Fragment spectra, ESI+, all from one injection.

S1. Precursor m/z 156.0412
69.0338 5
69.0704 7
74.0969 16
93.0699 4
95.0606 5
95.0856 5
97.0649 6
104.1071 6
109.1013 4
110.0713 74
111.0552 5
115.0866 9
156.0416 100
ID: Unknown. Eluted at 104 s.

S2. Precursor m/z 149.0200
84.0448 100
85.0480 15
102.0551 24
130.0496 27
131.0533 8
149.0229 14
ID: Unassigned. Eluted at 104 s.

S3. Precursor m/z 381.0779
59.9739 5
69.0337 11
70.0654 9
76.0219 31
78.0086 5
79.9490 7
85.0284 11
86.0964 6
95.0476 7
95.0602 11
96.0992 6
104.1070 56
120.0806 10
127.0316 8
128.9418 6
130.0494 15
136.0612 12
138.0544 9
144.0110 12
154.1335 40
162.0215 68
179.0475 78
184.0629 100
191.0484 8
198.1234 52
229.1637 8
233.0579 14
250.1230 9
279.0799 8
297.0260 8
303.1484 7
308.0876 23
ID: Low-mass fragments fit 154.1335 C8H16N3+, 130.0494 C5H8NO3+, 120.0806 C8H10N+, 104.1070 C5H14NO+, 95.0602 C5H7N2+, 86.0964 C5H12N+, 85.0284 C4H5O2+, 70.0654 C4H8N+, 69.0337 C4H5O+. Possible markers: 104.1070 (choline). Tentative formulas, best first: C14H17N6O3S2+ 0.10. Eluted at 104 s.

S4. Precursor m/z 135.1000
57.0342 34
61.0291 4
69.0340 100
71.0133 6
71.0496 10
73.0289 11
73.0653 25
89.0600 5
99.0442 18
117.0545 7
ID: Low-mass fragments fit 89.0600 C4H9O2+. Eluted at 105 s.

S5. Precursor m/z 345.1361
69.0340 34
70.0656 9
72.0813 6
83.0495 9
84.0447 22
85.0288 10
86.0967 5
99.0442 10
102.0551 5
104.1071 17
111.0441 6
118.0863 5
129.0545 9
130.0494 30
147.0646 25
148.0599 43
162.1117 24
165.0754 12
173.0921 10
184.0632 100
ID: Low-mass fragments fit 173.0921 C7H13N2O3+, 130.0494 C5H8NO3+, 129.0545 C6H9O3+, 111.0441 C6H7O2+, 104.1071 C5H14NO+, 99.0442 C5H7O2+, 85.0288 C4H5O2+, 84.0447 C4H6NO+, 83.0495 C5H7O+, 72.0813 C4H10N+, 70.0656 C4H8N+, 69.0340 C4H5O+. Possible markers: 104.1071 (choline), 84.0447 (glutamate or glutamine fragment). Eluted at 108 s.

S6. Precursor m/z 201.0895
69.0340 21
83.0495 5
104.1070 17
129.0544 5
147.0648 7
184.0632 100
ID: Mass differences fit NH3 to 184.0632. Low-mass fragments fit 104.1070 C5H14NO+, 69.0340 C4H5O+. Possible markers: 104.1070 (choline). Eluted at 106 s.

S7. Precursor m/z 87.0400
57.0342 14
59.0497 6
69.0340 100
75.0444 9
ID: Not annotated. Eluted at 105 s.

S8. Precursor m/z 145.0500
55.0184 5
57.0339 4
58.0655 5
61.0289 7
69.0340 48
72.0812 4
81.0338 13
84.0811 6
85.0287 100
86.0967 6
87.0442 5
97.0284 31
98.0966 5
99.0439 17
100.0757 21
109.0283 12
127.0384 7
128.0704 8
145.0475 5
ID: Mass differences fit 2 H2O to 109.0283, CH2O2 to 99.0439, C2H4O2 to 85.0287, CH2O2 + H2O to 81.0338. Low-mass fragments fit 99.0439 C5H7O2+, 97.0284 C5H5O2+, 85.0287 C4H5O2+, 81.0338 C5H5O+, 69.0340 C4H5O+, 61.0289 C2H5O2+. Eluted at 110 s.

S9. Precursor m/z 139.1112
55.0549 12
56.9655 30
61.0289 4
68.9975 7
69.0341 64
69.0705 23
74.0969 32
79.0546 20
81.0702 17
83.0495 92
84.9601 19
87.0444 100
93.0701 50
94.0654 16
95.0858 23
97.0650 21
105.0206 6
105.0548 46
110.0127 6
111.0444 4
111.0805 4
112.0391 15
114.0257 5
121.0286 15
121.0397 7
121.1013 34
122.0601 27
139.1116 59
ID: Ion formula C9H15O+; adduct and structure open. Estimated probability 1.00. Eluted at 108 s.
Assigned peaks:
  139.1116: C9H15O+ (precursor)
  121.1013: C9H13+ loss of H2O
  111.0805: C7H11O+ loss of C2H4
  97.0650: C6H9O+ loss of C3H6
  95.0858: C7H11+ loss of C2H4O
  93.0701: C7H9+ loss of C2H6O
  83.0495: C5H7O+ loss of C4H8
  81.0702: C6H9+ loss of C3H6O
  79.0546: C6H7+ loss of C3H8O
  69.0705: C5H9+ loss of C4H6O
  69.0341: C4H5O+ loss of C5H10
  55.0549: C4H7+ loss of C5H8O

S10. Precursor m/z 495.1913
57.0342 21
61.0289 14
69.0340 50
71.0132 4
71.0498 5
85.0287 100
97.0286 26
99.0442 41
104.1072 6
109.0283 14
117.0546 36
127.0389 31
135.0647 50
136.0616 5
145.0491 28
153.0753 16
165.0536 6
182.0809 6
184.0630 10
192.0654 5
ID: Low-mass fragments fit 136.0616 C5H6N5+, 127.0389 C6H7O3+, 117.0546 C5H9O3+, 109.0283 C6H5O2+, 104.1072 C5H14NO+, 99.0442 C5H7O2+, 97.0286 C5H5O2+, 85.0287 C4H5O2+, 71.0498 C4H7O+, 69.0340 C4H5O+, 61.0289 C2H5O2+. Tentative formulas, best first: C18H31N4O12+ 0.27. Eluted at 110 s.

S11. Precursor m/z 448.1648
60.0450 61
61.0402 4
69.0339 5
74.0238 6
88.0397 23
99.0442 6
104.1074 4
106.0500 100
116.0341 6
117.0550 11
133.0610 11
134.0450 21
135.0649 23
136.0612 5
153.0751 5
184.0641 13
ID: Low-mass fragments fit 117.0550 C5H9O3+, 116.0341 C4H6NO3+, 106.0500 C3H8NO3+, 99.0442 C5H7O2+, 88.0397 C3H6NO2+, 74.0238 C2H4NO2+, 69.0339 C4H5O+, 60.0450 C2H6NO+. Eluted at 108 s.

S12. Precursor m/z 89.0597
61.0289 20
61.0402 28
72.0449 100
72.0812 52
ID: Ion formula C4H9O2+; adduct and structure open. A better scan would help confirm this. Much of the strong signal is not assigned to this ion. Eluted at 105 s.

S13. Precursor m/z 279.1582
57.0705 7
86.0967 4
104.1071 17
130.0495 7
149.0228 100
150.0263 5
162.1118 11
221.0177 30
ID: C16H23O4+; most likely C16H22O4 as [M+H]+. No structure assigned. A better scan would help confirm this. Estimated probability 0.74. Eluted at 103 s.
Possible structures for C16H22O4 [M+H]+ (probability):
  Dibutyl phthalate, CCCCOC(=O)c1ccccc1C(=O)OCCCC, p=0.30
  Diisobutyl phthalate, CC(C)COC(=O)c1ccccc1C(=O)OCC(C)C, p=0.06
  MEHP, CCCCC(CC)COC(=O)c1ccccc1C(=O)O, p=0.04
  Octyl hydrogen phthalate, CCCCCCCCOC(=O)c1ccccc1C(=O)O, p=0.03
  something else, p=0.57
Assigned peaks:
  149.0228: C8H5O3+
  57.0705: C4H9+

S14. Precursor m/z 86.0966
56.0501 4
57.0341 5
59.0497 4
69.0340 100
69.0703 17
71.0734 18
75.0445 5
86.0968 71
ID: Tentative composition C5H12N+. Eluted at 106 s.

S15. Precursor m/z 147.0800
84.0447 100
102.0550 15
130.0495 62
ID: Not annotated. Eluted at 105 s.

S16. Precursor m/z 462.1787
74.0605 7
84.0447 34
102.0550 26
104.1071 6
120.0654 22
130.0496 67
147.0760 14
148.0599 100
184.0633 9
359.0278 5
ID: Low-mass fragments fit 147.0760 C5H11N2O3+, 130.0496 C5H8NO3+, 120.0654 C4H10NO3+, 104.1071 C5H14NO+, 102.0550 C4H8NO2+, 84.0447 C4H6NO+, 74.0605 C3H8NO+. Possible markers: 84.0447 (glutamate or glutamine fragment). Tentative formulas, best first: C21H28N5O5S+ 0.38. Eluted at 110 s.

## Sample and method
Listed for the study as a whole: Bacteria, Fungi
Acquired on: Q Exactive Plus
Preparation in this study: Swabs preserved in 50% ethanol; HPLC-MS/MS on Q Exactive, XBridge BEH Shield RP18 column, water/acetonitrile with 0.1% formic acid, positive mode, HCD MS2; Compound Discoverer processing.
Material: building material coupon swab
Setting: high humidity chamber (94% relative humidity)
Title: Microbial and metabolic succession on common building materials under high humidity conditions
